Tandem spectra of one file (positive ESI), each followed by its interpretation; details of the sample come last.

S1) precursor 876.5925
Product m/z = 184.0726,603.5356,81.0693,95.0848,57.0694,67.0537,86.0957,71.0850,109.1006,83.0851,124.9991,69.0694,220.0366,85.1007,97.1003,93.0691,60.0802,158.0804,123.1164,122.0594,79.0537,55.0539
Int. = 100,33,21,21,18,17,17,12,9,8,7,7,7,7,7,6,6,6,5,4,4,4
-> Fragments with one fitting formula: 158.0804 C7H12NO3+, 123.1164 C9H15+, 109.1006 C8H13+, 97.1003 C7H13+, 95.0848 C7H11+, 93.0691 C7H9+, 86.0957 C5H12N+, 85.1007 C6H13+, 83.0851 C6H11+, 81.0693 C6H9+, 71.0850 C5H11+, 69.0694 C5H9+, 67.0537 C5H7+, 60.0802 C3H10N+, 57.0694 C4H9+. It comes off at 15.2 min.

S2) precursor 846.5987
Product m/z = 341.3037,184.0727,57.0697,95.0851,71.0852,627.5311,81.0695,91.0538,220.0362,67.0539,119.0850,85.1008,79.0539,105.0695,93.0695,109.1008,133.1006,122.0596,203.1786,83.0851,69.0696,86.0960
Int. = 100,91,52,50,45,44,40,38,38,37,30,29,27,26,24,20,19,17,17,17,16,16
annotation = C21H41O3+,C5H15NO4P+,C4H9+,C7H11+,C5H11+,C41H71O4+,C6H9+,C7H7+,C7H11NO5P+,C5H7+,C9H11+,C6H13+,C6H7+,C8H9+,C7H9+,C8H13+,C10H13+,C7H8NO+,C15H23+,C6H11+,C5H9+,C5H12N+
-> Best ion formula, uncertain: C49H85NO8P+. Estimated probability 0.52. It comes off at 14.6 min.

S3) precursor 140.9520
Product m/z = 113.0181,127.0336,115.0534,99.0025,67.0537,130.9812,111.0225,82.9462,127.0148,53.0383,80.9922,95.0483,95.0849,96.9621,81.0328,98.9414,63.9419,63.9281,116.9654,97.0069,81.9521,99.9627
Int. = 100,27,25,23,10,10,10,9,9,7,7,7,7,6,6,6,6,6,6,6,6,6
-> Unassigned. It comes off at 15.3 min.

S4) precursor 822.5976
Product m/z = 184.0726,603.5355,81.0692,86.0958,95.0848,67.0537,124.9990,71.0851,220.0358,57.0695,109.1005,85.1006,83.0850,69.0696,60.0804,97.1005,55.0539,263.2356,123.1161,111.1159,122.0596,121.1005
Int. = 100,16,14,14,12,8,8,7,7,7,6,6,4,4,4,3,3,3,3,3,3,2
annotation = C5H15NO4P+,-,C6H9+,C5H12N+,C7H11+,C5H7+,C2H6O4P+,C5H11+,C7H11NO5P+,C4H9+,C8H13+,C6H13+,C6H11+,C5H9+,-,-,-,-,-,-,-,-
-> Best ion formula, uncertain: C47H85NO8P+. Estimated probability 0.86. It comes off at 15.1 min.

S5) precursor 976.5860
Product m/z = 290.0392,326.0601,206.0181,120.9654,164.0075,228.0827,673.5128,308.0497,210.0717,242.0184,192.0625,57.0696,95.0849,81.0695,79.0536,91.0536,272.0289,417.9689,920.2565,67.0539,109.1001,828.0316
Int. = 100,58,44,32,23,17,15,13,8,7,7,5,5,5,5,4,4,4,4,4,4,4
annotation = C14H10O7+•,C14H14O9+•,C4H10NNaO5P+,-,C2H8NNaO4P+,C8H15NNaO5+,-,C14H12O8+•,C8H13NNaO4+,-,C8H11NNaO3+,C4H9+,C7H11+,C6H9+,C6H7+,C7H7+,-,-,-,-,-,-
-> Ion C51H88NNaO13P+, likely [M+Na]+ of C51H88NO13P; structure open. This ion alone may not settle the call. Estimated probability 0.74. It comes off at 14.5 min.

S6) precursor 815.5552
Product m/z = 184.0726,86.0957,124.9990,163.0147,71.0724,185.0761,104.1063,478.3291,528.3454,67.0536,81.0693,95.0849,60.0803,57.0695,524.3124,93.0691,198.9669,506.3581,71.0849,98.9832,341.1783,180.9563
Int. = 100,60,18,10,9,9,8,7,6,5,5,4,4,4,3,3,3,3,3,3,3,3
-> Fragments with one fitting formula: 104.1063 C5H14NO+, 86.0957 C5H12N+, 67.0536 C5H7+. It comes off at 14.3 min.

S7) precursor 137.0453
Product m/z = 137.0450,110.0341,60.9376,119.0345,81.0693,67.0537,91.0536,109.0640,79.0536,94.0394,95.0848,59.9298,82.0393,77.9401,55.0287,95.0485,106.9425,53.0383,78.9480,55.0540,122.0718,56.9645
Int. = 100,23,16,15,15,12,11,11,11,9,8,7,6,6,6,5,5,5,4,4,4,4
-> Ion C5H5N4O+, likely [M+H]+ of C5H4N4O; structure open. It comes off at 14.2 min.

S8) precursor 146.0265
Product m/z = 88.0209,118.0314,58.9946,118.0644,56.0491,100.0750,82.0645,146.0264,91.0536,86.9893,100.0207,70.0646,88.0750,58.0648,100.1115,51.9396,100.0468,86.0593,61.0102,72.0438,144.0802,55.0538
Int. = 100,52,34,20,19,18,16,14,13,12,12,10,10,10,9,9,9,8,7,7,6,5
annotation = C3H6NS+,C4H8NOS+,C2H3S+,-,C3H6N+,-,C5H8N+,C5H8NO2S+ precursor,-,C3H3OS+,C4H6NS+,C4H8N+,-,C3H8N+,-,-,-,C4H8NO+,C2H5S+,C3H6NO+,-,C4H7+
-> Ion C5H8NO2S+, likely [M+H]+ of C5H7NO2S; structure open. Estimated probability 0.77. It comes off at 14.7 min.
Candidates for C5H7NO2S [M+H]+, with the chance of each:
- 2-oxo-2-(1,3-thiazolidin-4-yl)acetaldehyde, O=CC(=O)C1CSCN1 (6%)
- 2-oxo-2-(1,3-thiazolidin-5-yl)acetaldehyde, O=CC(=O)C1CNCS1 (6%)
- not listed (88%)

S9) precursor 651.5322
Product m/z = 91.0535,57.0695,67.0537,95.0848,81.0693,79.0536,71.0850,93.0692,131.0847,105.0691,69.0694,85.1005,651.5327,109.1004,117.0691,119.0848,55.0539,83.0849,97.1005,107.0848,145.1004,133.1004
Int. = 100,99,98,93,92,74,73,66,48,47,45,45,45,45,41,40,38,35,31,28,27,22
annotation = C7H7+,C4H9+,C5H7+,C7H11+,C6H9+,C6H7+,C5H11+,C7H9+,C10H11+,C8H9+,C5H9+,C6H13+,C43H71O4+ precursor,C8H13+,C9H9+,C9H11+,C4H7+,C6H11+,C7H13+,C8H11+,C11H13+,C10H13+
-> Best ion formula, uncertain: C43H71O4+. It comes off at 14.2 min.

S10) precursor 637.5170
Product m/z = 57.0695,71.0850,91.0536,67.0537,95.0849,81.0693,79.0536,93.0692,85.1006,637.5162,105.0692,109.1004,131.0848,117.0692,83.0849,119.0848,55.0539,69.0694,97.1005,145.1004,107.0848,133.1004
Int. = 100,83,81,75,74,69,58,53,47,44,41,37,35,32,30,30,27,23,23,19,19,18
annotation = C4H9+,C5H11+,C7H7+,C5H7+,C7H11+,C6H9+,C6H7+,C7H9+,C6H13+,C42H69O4+ precursor,C8H9+,C8H13+,C10H11+,C9H9+,C6H11+,C9H11+,C4H7+,C5H9+,C7H13+,C11H13+,C8H11+,C10H13+
-> Best ion formula, uncertain: C42H69O4+. It comes off at 14.3 min.

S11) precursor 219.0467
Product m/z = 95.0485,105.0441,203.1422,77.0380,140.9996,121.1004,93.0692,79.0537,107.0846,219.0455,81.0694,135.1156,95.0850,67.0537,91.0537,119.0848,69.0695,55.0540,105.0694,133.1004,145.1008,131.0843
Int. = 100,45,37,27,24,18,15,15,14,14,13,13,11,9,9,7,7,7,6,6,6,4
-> Diphenylsulfone, O=S(=O)(c1ccccc1)c1ccccc1; C12H10O2S, [M+H]+. No standard was run. It comes off at 15.1 min.

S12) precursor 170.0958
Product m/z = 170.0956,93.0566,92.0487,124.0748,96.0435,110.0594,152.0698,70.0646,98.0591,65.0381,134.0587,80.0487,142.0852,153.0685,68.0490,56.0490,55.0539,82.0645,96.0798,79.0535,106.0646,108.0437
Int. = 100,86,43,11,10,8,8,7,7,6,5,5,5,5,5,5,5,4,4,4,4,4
annotation = C12H12N+ precursor,C6H7N+•,C6H6N+,-,-,-,-,C4H8N+,-,C5H5+,-,C5H6N+,-,C12H9+,C4H6N+,C3H6N+,C4H7+,C5H8N+,-,C6H7+,C7H8N+,-
-> Composition C12H12N+; not identified further. This scan alone may not settle the call. Estimated probability 0.98. It comes off at 15.2 min.

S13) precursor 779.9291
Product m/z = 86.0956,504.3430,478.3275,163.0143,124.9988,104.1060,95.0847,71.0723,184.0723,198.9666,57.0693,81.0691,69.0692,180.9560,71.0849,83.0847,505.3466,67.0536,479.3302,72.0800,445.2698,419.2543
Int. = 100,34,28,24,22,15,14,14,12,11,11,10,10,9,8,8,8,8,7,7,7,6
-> Fragments with one fitting formula: 104.1060 C5H14NO+, 95.0847 C7H11+, 86.0956 C5H12N+, 83.0847 C6H11+, 81.0691 C6H9+, 72.0800 C4H10N+, 71.0849 C5H11+, 69.0692 C5H9+, 67.0536 C5H7+, 57.0693 C4H9+. It comes off at 15.0 min.

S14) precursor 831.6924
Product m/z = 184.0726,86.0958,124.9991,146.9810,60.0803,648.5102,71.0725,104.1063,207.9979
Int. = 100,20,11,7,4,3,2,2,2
annotation = C5H15NO4P+,C5H12N+,C2H6O4P+,-,-,-,-,-,-
-> Best ion formula, uncertain: C47H96N2O7P+. This ion alone may not settle the call. Estimated probability 0.86. It comes off at 14.2 min.

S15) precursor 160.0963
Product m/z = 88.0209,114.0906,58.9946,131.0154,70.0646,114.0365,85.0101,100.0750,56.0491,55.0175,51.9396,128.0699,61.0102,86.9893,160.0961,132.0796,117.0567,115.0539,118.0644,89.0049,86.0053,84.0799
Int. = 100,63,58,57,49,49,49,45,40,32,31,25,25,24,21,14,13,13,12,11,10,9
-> Ion C7H14NO3+, likely [M+H]+ of C7H13NO3; structure open. Much of the strong signal is not assigned to this ion. It comes off at 15.1 min.

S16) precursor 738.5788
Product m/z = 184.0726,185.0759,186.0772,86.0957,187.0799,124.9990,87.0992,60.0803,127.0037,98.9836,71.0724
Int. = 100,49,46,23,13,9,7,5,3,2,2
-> Fragments with one fitting formula: 86.0957 C5H12N+, 60.0803 C3H10N+. It comes off at 14.6 min.

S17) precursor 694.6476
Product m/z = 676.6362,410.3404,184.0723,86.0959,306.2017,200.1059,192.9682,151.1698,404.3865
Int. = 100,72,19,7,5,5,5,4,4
annotation = C47H82NO+,-,-,-,-,C13H14NO+,-,-,C27H50NO+
-> Best ion formula, uncertain: C47H84NO2+. Estimated probability 0.79. It comes off at 15.3 min.

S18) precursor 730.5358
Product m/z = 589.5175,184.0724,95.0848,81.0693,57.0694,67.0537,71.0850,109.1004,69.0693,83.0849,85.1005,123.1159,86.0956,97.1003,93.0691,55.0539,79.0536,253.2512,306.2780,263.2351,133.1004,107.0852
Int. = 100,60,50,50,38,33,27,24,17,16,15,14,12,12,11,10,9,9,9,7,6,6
annotation = -,C5H15NO4P+,C7H11+,C6H9+,C4H9+,C5H7+,C5H11+,C8H13+,C5H9+,C6H11+,C6H13+,C9H15+,C5H12N+,C7H13+,C7H9+,C4H7+,C6H7+,C17H33O+,C20H36NO+,C18H31O+,C10H13+,C8H11+
-> Composition C40H77NO8P+; not identified further. Estimated probability 1.00. It comes off at 14.7 min.

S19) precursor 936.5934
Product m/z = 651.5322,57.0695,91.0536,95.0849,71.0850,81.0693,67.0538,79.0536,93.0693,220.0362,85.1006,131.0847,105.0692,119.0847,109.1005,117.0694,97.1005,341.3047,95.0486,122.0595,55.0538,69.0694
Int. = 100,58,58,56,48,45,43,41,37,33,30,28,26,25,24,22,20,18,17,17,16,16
annotation = C43H71O4+,C4H9+,C7H7+,C7H11+,C5H11+,C6H9+,C5H7+,C6H7+,C7H9+,C7H11NO5P+,C6H13+,C10H11+,C8H9+,C9H11+,C8H13+,C9H9+,C7H13+,C24H39N+•,C6H7O+,C7H8NO+,C4H7+,C5H9+
-> Best ion formula, uncertain: C51H87NO12P+. This ion alone may not settle the call. Estimated probability 0.77. It comes off at 14.5 min.

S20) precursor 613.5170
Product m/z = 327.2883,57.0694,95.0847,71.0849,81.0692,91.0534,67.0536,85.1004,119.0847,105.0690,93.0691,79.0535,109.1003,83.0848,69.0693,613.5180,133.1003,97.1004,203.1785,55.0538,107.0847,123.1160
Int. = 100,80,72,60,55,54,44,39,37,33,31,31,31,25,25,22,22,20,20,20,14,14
annotation = -,C4H9+,C7H11+,C5H11+,C6H9+,C7H7+,C5H7+,C6H13+,C9H11+,C8H9+,C7H9+,C6H7+,C8H13+,C6H11+,C5H9+,C40H69O4+ precursor,C10H13+,C7H13+,C15H23+,C4H7+,C8H11+,C9H15+
-> Composition C40H69O4+; not identified further. Class: Glycerolipids. Estimated probability 1.00. It comes off at 14.6 min.

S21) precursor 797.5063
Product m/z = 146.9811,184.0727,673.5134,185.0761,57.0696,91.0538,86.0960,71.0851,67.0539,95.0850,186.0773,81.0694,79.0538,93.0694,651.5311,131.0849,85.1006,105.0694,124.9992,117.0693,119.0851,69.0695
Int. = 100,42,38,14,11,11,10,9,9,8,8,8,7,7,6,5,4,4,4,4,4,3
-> Fragments with one fitting formula: 131.0849 C10H11+, 95.0850 C7H11+, 93.0694 C7H9+, 91.0538 C7H7+, 86.0960 C5H12N+, 81.0694 C6H9+, 79.0538 C6H7+, 71.0851 C5H11+, 67.0539 C5H7+, 57.0696 C4H9+. It comes off at 15.3 min.

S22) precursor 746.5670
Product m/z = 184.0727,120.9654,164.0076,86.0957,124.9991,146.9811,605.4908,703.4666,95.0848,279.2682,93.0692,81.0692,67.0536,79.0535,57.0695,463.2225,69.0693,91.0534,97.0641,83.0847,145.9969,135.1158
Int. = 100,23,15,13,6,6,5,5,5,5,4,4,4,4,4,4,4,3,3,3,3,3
annotation = C5H15NO4P+,-,-,C5H12N+,C2H6O4P+,-,-,-,C7H11+,-,C7H9+,C6H9+,C5H7+,C6H7+,-,-,-,-,-,-,-,-
-> Likely the lipid PC 33:1 (C41H80NO8P, [M+H]+). Estimated probability 0.81. It comes off at 14.5 min.

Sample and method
Mass spectrometer: Orbitrap Fusion Lumos
Study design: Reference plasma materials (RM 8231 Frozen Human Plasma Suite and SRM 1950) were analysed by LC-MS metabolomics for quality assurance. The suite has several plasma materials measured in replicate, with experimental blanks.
Run type: blank
Method: C18 HSS T3, positive mode
Title: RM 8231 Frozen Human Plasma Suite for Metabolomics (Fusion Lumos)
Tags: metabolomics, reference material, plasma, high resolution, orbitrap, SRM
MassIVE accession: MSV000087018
